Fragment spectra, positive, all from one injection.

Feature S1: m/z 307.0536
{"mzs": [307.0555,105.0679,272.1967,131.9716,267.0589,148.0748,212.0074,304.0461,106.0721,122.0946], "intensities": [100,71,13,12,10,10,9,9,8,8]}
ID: [M+Na]+ of C12H16N2O2S2; best candidate, uncertain: CCCCCC(=O)Nc1c2sscc-2n(C)c1=O. This ion alone may not settle the call. Confidence 0.59. Retention time: 451 s.
Peak assignments: m/z 148.0748 C9H10NO+

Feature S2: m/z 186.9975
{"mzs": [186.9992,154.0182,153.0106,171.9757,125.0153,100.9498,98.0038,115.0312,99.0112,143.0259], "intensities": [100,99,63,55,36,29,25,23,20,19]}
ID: Likely formula C6H6N2OS2 ([M+H]+, ion C6H7N2OS2+). Confidence 0.81. Retention time: 452 s.
Peak assignments: m/z 98.0038 C4H4NS+ loss of C2H3NOS; m/z 100.9498 C3HS2+ loss of C3H6N2O; m/z 115.0312 C4H7N2S+ loss of C2OS; m/z 125.0153 C5H5N2S+ loss of CH2OS; m/z 143.0259 C5H7N2OS+ loss of CS; m/z 153.0106 C6H5N2OS+ loss of H2S; m/z 186.9992 C6H7N2OS2+ (precursor)

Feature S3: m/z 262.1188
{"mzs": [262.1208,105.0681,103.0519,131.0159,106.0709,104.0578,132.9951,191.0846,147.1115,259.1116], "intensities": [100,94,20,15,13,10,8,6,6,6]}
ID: Formula candidates: C13H16N3O3+, score 0.21. Retention time: 443 s.

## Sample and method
Organism: Xenorhabdus
Instrument: impact
Preparation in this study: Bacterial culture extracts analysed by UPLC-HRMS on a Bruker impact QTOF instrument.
Dataset: Xenorhabdus Photorhabdus GoetheUni
Tags: Xenorhabdus, Photorhabus
Accession: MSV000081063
